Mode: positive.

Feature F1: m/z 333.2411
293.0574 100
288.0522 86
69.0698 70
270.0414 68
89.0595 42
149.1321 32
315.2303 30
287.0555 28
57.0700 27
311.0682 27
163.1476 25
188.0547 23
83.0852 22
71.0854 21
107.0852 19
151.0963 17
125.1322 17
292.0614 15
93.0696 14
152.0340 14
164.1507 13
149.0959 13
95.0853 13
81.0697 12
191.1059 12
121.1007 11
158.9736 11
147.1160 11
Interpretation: Losses from the precursor: H2O to 315.2303. Peaks explained: 315.2303 C21H31O2+, 149.1321 C11H17+, 69.0698 C5H9+. Likely formula C21H32O3 ([M+H]+, ion C21H33O3+). tR 7.6 min.

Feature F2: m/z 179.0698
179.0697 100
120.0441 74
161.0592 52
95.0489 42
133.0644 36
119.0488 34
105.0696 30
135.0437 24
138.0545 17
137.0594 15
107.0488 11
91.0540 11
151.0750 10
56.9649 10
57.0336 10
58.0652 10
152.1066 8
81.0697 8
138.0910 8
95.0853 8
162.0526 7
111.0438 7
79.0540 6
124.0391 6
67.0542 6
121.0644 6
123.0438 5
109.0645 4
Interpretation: Losses from the precursor: H2O to 161.0592, CH2O2 to 133.0644, C2H4O2 to 119.0488, C2H2O3 to 105.0696. Main product ions: 161.0592 C10H9O2+, 135.0437 C8H7O2+, 133.0644 C9H9O+, 119.0488 C8H7O+, 105.0696 C8H9+, 95.0489 C6H7O+. Likely formula C10H10O3 ([M+H]+, ion C10H11O3+). tR 7.6 min.

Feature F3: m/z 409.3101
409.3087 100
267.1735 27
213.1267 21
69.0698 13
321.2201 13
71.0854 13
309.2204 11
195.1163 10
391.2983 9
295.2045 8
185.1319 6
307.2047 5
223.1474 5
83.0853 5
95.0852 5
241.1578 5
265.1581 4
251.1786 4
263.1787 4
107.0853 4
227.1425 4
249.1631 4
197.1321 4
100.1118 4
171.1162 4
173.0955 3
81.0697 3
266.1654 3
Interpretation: Tentative composition C28H41O2+. This scan alone may not settle the call. tR 7.7 min.

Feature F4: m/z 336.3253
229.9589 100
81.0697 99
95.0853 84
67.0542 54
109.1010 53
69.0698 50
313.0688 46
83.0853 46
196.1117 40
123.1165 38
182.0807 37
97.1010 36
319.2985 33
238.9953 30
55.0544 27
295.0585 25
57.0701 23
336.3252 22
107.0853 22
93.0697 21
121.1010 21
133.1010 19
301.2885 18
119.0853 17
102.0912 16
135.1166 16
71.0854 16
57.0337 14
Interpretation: Losses from the precursor: NH3 to 319.2985, H2O + NH3 to 301.2885. Fragment formulas: 109.1010 C8H13+, 95.0853 C7H11+, 83.0853 C6H11+, 81.0697 C6H9+, 69.0698 C5H9+, 67.0542 C5H7+. Ion formula C22H42NO+; adduct and structure open. tR 7.5 min.

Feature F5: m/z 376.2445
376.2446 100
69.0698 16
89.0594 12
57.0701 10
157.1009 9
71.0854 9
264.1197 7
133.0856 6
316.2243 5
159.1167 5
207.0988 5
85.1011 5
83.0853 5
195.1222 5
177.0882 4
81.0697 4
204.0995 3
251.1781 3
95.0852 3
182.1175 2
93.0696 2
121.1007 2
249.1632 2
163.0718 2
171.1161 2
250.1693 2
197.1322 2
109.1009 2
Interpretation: Losses from the precursor: C2H4O2 to 316.2243. Main product ions: 316.2243 C18H31NNaO2+, 264.1197 C12H19NNaO4+, 157.1009 C12H13+, 71.0854 C5H11+, 69.0698 C5H9+, 57.0701 C4H9+. Likely formula C20H35NO4 ([M+Na]+, ion C20H35NNaO4+). tR 7.5 min.

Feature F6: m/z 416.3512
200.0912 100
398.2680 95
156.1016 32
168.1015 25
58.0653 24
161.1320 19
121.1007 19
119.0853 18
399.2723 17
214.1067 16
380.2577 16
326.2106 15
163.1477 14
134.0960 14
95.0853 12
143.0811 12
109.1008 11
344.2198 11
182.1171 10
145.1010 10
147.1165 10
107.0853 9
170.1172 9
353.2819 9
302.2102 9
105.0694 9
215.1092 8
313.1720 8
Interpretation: By mass alone: 161.1320 C12H17+, 156.1016 C8H14NO2+, 58.0653 C3H8N+. tR 7.8 min.

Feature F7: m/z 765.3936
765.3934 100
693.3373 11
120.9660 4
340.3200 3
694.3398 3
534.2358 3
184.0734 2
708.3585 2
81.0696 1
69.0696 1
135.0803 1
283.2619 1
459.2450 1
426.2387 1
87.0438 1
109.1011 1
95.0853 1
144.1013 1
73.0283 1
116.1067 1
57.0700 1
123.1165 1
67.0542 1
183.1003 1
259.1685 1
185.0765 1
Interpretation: By mass alone: 135.0803 C9H11O+, 81.0696 C6H9+, 69.0696 C5H9+. tR 7.7 min.

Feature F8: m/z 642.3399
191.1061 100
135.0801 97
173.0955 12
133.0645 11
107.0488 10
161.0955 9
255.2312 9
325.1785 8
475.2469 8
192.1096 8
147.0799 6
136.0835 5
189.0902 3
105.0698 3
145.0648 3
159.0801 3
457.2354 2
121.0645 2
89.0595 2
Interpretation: Fragments: 191.1061 C12H15O2+, 173.0955 C12H13O+, 135.0801 C9H11O+, 133.0645 C9H9O+. [M+NH4]+ of C39H44O7, probably CC(C)(c1ccc(OCC(O)COc2ccc(C(C)(C)c3ccc(OCC4CO4)cc3)cc2)cc1)c1ccc(OCC2CO2)cc1. Class: Benzene and substituted derivatives. tR 7.6 min.
Candidates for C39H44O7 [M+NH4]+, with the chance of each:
  70% CC(C)(c1ccc(OCC(O)COc2ccc(C(C)(C)c3ccc(OCC4CO4)cc3)cc2)cc1)c1ccc(OCC2CO2)cc1
  30% none of these

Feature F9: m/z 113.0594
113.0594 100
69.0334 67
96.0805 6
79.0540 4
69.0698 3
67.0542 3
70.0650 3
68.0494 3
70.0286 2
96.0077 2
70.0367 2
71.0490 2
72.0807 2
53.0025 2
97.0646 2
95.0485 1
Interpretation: Fragments: 69.0698 C5H9+, 69.0334 C4H5O+, 67.0542 C5H7+. [M+H-H2O]+ of C6H10O3; best candidate, uncertain: (Hydroxyethyl)methacrylate, C=C(C)C(=O)OCCO. tR 7.5 min.
Candidates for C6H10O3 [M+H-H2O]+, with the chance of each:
  67% (Hydroxyethyl)methacrylate, C=C(C)C(=O)OCCO
  33% none of these

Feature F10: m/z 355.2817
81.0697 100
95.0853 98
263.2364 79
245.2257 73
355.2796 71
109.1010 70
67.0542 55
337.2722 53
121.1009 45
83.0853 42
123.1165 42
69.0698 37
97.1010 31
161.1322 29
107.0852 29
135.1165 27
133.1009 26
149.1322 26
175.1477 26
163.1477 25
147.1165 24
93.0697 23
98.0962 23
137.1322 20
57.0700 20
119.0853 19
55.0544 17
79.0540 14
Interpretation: Losses from the precursor: H2O to 337.2722. By mass alone: 109.1010 C8H13+, 95.0853 C7H11+, 81.0697 C6H9+. tR 7.5 min.

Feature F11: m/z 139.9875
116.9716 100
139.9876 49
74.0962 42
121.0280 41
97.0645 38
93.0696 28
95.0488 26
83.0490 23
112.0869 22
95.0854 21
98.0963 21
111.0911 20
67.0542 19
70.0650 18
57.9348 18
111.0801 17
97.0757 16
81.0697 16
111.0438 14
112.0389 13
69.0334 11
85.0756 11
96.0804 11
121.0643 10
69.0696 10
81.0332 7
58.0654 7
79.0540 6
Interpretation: Unknown. tR 7.7 min.

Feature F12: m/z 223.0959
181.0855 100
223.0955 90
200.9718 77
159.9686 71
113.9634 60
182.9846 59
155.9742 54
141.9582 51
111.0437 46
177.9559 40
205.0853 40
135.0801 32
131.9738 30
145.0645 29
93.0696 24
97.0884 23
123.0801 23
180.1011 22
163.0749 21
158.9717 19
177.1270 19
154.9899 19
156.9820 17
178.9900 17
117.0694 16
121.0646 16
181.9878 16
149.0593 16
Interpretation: Losses from the precursor: H2O to 205.0853, C2H2O to 181.0855, C2H4O2 to 163.0749. Peaks explained: 205.0853 C12H13O3+, 181.0855 C10H13O3+, 145.0645 C10H9O+, 135.0801 C9H11O+, 111.0437 C6H7O2+, 93.0696 C7H9+. Likely formula C12H14O4 ([M+H]+, ion C12H15O4+). Much of the strong signal is not assigned to this ion. tR 7.7 min.

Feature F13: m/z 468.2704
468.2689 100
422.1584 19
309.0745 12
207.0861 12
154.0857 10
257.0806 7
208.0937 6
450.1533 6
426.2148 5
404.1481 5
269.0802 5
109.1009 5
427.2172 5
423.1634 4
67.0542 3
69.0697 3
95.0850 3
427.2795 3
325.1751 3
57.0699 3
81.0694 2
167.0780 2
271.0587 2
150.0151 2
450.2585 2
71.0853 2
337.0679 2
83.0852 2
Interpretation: Tentative composition C26H39NNaO5+. This scan alone may not settle the call. tR 7.5 min.

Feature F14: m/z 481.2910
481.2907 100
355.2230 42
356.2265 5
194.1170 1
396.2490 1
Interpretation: Likely formula C28H42O5 ([M+Na]+, ion C28H42NaO5+). Class: Prenol lipids. tR 7.6 min.
Candidates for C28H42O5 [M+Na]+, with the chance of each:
  30% Chaxine B, CC(C)C(C)C=CC(C)C1CCC2C(=CC(=O)OC3(C)CCC(O)CC3=O)C(=O)CCC21C
  5% CC(C)C(C)C=CC(C)C1CCC2C(=CC(=O)OC3CCC(C)(O)C(=O)C3)C(=O)CCC21C
  65% none of these

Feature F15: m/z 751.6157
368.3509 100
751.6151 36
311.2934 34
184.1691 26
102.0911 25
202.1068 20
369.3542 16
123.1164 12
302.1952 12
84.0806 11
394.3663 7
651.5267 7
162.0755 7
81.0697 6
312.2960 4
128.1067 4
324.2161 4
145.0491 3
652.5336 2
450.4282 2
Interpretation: By mass alone: 123.1164 C9H15+, 102.0911 C5H12NO+, 84.0806 C5H10N+. Ranked ion formulas (unconfirmed): C44H83N2O7+ (87% of fragment height). tR 7.7 min.

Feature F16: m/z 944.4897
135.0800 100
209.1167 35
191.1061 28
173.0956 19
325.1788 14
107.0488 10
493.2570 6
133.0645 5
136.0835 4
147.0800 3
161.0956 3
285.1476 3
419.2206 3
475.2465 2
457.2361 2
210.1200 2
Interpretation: Main product ions: 209.1167 C12H17O3+, 135.0800 C9H11O+. Likely formula C57H66O11 ([M+NH4]+, ion C57H70NO11+). tR 7.7 min.
Candidates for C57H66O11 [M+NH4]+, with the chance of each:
  16% CC(C)(c1ccc(OCC(O)CO)cc1)c1ccc(OCC(O)COc2ccc(C(C)(C)c3ccc(OCC(O)COc4ccc(C(C)(C)c5ccc(OCC6CO6)cc5)cc4)cc3)cc2)cc1 (in silico)
  84% none of these

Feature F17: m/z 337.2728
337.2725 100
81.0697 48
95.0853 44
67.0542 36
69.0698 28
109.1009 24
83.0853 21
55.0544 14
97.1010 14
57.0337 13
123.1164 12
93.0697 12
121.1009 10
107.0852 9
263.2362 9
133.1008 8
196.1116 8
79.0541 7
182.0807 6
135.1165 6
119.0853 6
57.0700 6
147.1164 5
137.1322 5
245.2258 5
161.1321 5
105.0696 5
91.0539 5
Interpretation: Main product ions: 95.0853 C7H11+, 81.0697 C6H9+, 67.0542 C5H7+. Probably MG 18:2, C21H38O4, as [M+H-H2O]+. tR 7.5 min.

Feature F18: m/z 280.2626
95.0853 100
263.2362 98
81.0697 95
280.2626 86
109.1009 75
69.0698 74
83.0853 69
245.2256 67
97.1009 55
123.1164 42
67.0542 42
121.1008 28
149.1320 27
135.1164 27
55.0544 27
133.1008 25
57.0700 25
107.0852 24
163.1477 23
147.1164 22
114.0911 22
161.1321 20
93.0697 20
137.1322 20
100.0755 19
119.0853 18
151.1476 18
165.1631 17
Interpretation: Losses from the precursor: NH3 to 263.2362, H2O + NH3 to 245.2256. Fragment formulas: 263.2362 C18H31O+, 109.1009 C8H13+, 95.0853 C7H11+, 81.0697 C6H9+. Ion formula C18H34NO+; adduct and structure open. Class: Fatty Acyls. tR 7.5 min.

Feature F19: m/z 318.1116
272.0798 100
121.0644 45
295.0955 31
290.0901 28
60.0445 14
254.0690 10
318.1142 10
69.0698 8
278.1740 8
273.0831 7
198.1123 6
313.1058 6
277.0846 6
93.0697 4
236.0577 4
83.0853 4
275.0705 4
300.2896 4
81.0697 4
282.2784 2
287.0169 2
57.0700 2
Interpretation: By mass alone: 121.0644 C8H9O+, 69.0698 C5H9+, 60.0445 C2H6NO+. tR 7.7 min.

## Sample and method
Species: Alternaria
Mass spectrometer: Q Exactive
Extract: ethyl acetate
Time: 3 weeks
Material: fungal culture extract
Method: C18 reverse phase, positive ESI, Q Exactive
Data set: Chemical and Genetic Fungal Diversity
Accession: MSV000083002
